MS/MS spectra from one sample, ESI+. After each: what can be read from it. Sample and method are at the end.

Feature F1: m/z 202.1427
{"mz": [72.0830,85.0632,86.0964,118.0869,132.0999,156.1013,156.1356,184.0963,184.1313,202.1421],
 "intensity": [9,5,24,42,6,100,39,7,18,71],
 "annotation": ["","","C5H12N+","C5H12NO2+ (loss of C5H8O)","","C8H14NO2+ (loss of C2H6O)","","","","C10H20NO3+ (precursor)"]}
-> Ion C10H20NO3+, likely [M+H]+ of C10H19NO3; structure open. This scan alone may not settle the call. Estimated probability 0.78. Elutes at 13.8 min.

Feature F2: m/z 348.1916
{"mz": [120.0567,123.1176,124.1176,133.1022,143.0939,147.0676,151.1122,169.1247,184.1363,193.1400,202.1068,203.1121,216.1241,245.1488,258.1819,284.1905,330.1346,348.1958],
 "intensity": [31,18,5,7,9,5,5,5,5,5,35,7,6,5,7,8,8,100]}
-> Low-mass fragments fit 133.1022 C10H13+, 123.1176 C9H15+. No formula scored well. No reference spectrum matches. Elutes at 13.8 min.

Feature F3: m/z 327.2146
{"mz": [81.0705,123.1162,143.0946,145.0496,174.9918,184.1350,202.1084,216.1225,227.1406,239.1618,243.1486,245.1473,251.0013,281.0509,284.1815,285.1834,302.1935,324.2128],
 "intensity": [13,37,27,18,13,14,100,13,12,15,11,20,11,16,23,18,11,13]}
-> Low-mass fragments fit 81.0705 C6H9+. No formula scored well. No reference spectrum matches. Elutes at 13.8 min.

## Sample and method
Organism: Aspergillus sydowii
Instrument: TripleTOF 5600
Sample metadata: material: culture supernatant; time: 4 days; method: TripleTOF 5600+ positive, Phenyl-Hexyl nanoLC; treatment: 1 M NaCl (optimal); strain: EXF-12860
Project: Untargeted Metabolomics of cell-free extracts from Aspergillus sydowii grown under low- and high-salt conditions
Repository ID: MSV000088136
